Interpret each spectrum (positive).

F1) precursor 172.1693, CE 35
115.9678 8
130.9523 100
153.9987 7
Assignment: Ion formula probably C10H22NO+. Much of the strong signal is not assigned to this ion. The spectrum may be mixed. Eluted at 6.0 min.

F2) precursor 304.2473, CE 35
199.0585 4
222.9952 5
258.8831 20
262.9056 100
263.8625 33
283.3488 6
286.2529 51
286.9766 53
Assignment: Ion formula probably C16H34NO4+. Another ion of the same compound would help confirm this. Much of the strong signal is not assigned to this ion. Eluted at 5.8 min.

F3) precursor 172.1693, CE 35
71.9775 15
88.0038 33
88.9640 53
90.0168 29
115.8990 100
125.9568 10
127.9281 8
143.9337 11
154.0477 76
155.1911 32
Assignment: Ion formula probably C10H22NO+. A better scan would help confirm this. Much of the strong signal is not assigned to this ion. The spectrum may be mixed. Eluted at 6.0 min.

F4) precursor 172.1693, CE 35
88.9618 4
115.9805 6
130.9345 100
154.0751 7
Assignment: Ion formula probably C10H22NO+. A better scan would help confirm this. Much of the strong signal is not assigned to this ion. Eluted at 6.5 min.

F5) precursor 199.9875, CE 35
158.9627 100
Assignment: Likely inorganic or metal-containing ion. A better scan would help confirm this. Eluted at 6.0 min.

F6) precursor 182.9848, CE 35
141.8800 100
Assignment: Likely inorganic or metal-containing ion. The spectrum may be mixed. Eluted at 5.2 min.

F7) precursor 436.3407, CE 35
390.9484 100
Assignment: Ion formula probably C26H46NO4+. A better scan would help confirm this. Much of the strong signal is not assigned to this ion. Eluted at 5.6 min.

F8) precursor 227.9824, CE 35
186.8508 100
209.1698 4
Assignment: Likely inorganic or metal-containing ion. A better scan would help confirm this. Eluted at 6.5 min.

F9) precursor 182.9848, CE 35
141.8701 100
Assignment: Likely inorganic or metal-containing ion. A better scan would help confirm this. Eluted at 5.7 min.

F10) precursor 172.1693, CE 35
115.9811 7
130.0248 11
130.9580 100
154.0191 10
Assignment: Ion formula probably C10H22NO+. A better scan would help confirm this. Much of the strong signal is not assigned to this ion. The spectrum may be mixed. Eluted at 5.5 min.

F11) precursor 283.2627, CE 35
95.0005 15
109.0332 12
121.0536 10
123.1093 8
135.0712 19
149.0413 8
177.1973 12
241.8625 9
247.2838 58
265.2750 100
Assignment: Ion formula probably C18H35O2+. Much of the strong signal is not assigned to this ion. Eluted at 5.8 min.

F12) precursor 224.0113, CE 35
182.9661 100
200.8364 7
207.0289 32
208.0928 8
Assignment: Likely inorganic or metal-containing ion. A better scan would help confirm this. The spectrum may be mixed. Eluted at 5.3 min.

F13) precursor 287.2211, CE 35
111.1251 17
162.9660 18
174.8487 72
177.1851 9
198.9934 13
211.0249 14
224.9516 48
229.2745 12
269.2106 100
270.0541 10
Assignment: Ion formula probably C16H31O4+. Much of the strong signal is not assigned to this ion. Eluted at 6.1 min.

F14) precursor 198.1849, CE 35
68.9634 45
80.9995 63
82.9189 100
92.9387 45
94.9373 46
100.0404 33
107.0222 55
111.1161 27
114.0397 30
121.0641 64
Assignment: Ion formula probably C12H24NO+. Much of the strong signal is not assigned to this ion. Eluted at 6.1 min.

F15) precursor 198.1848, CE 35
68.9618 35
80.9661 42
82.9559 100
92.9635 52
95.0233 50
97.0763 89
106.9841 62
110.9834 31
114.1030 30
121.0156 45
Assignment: Ion formula probably C12H24NO+. A better scan would help confirm this. Much of the strong signal is not assigned to this ion. Eluted at 6.2 min.

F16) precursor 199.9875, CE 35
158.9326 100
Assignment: Likely inorganic or metal-containing ion. A better scan would help confirm this. Eluted at 5.6 min.

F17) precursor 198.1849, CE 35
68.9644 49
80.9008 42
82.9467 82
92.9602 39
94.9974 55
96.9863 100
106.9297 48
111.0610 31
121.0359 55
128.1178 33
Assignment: Ion formula probably C12H24NO+. A better scan would help confirm this. Much of the strong signal is not assigned to this ion. Eluted at 5.3 min.

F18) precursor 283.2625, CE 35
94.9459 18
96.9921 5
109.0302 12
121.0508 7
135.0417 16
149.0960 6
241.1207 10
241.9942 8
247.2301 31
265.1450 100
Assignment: Ion formula probably C18H35O2+. A better scan would help confirm this. Much of the strong signal is not assigned to this ion. Eluted at 5.4 min.

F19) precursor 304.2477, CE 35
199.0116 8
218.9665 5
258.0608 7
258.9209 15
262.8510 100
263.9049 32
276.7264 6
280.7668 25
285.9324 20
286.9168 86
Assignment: Ion formula probably C16H34NO4+. Another ion of the same compound would help confirm this. Much of the strong signal is not assigned to this ion. Eluted at 5.9 min.

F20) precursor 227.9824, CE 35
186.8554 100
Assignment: Likely inorganic or metal-containing ion. A better scan would help confirm this. Eluted at 6.1 min.

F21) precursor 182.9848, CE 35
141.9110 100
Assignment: Likely inorganic or metal-containing ion. The spectrum may be mixed. Eluted at 5.8 min.

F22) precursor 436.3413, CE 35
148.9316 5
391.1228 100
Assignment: Ion formula probably C26H46NO4+. A better scan would help confirm this. Much of the strong signal is not assigned to this ion. Eluted at 5.7 min.

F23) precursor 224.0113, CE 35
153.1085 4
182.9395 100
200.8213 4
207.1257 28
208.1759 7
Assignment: Likely inorganic or metal-containing ion. A better scan would help confirm this. The spectrum may be mixed. Eluted at 5.3 min.

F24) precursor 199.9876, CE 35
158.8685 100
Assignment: Likely inorganic or metal-containing ion. Eluted at 5.5 min.

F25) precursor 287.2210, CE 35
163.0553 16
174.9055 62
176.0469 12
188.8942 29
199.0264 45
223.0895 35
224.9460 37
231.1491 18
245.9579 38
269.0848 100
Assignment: Ion formula probably C16H31O4+. A better scan would help confirm this. Much of the strong signal is not assigned to this ion. Eluted at 6.1 min.

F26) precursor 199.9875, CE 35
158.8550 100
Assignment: Likely inorganic or metal-containing ion. Eluted at 6.4 min.

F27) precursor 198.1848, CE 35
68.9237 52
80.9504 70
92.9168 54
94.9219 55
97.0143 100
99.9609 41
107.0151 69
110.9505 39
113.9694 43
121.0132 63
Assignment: Ion formula probably C12H24NO+. Much of the strong signal is not assigned to this ion. Eluted at 6.6 min.

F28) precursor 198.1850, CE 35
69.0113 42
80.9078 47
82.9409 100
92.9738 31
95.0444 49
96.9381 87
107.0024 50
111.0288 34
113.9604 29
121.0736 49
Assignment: Ion formula probably C12H24NO+. Much of the strong signal is not assigned to this ion. Eluted at 5.2 min.

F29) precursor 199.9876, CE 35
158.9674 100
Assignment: Likely inorganic or metal-containing ion. A better scan would help confirm this. The spectrum may be mixed. Eluted at 6.0 min.

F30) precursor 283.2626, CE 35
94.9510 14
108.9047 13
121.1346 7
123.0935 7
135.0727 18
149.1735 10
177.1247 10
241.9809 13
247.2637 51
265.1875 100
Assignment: Ion formula probably C18H35O2+. A better scan would help confirm this. Much of the strong signal is not assigned to this ion. Eluted at 5.3 min.

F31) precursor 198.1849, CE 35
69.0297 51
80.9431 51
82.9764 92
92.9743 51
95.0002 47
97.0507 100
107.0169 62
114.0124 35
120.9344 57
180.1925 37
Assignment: Formula: undetermined. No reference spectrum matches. The spectrum may be mixed. Eluted at 5.7 min.

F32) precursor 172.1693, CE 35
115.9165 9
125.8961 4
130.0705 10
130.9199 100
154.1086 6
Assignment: Ion formula probably C10H22NO+. Much of the strong signal is not assigned to this ion. Eluted at 6.5 min.

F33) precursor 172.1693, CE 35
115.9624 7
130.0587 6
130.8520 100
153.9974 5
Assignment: Ion formula probably C10H22NO+. Much of the strong signal is not assigned to this ion. The spectrum may be mixed. Eluted at 5.6 min.

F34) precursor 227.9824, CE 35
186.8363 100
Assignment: Likely inorganic or metal-containing ion. A better scan would help confirm this. Eluted at 6.2 min.

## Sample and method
Mass spectrometer: LTQ-FT (Thermo Fisher Scientific)
Sample: a blank or control run
Data set: LC-MS analysis of parsley
